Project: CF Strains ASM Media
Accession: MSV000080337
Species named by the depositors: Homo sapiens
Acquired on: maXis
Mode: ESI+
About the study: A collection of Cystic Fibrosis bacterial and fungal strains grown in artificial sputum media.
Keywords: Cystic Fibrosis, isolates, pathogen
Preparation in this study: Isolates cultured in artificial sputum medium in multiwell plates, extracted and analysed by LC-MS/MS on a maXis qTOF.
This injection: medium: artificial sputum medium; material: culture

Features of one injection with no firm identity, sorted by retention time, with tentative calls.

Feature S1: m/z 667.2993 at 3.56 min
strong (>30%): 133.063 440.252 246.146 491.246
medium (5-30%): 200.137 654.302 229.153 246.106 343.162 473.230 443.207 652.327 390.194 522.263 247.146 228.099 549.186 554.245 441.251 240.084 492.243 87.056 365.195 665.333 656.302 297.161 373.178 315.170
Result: Fragments with one fitting formula: 87.056 C3H7N2O+.

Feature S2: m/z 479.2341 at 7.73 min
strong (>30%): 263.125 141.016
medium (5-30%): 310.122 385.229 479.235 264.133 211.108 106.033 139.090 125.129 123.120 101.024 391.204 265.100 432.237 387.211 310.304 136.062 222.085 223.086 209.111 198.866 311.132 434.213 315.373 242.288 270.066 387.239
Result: Precursor loses CH3NO to 434.213. Fragments with one fitting formula: 101.024 C4H5O3+.

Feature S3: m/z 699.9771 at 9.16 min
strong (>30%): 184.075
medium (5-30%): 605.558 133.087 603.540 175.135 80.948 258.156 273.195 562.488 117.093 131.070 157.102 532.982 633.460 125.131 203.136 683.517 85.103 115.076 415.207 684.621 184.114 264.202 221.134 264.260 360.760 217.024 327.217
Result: Fragments with one fitting formula: 157.102 C12H13+, 115.076 C6H11O2+.

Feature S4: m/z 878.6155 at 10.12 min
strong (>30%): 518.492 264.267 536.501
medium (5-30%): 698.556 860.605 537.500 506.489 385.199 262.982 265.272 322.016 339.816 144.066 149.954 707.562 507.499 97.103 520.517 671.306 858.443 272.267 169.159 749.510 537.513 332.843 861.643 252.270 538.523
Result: Precursor loses H2O to 860.605, C6H12O6 to 698.556. Fragments with one fitting formula: 97.103 C7H13+.

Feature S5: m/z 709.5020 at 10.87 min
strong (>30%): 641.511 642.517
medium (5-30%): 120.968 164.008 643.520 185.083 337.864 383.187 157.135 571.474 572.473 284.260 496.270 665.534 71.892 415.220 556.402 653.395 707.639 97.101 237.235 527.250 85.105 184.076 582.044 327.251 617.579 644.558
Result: Fragments with one fitting formula: 157.135 C8H17N2O+, 97.101 C7H13+.

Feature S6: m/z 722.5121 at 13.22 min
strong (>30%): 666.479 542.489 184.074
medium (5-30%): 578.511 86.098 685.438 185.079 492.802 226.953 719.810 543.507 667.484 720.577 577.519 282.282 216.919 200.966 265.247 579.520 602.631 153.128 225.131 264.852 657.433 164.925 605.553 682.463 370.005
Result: Tentative composition C41H73NO7P+.
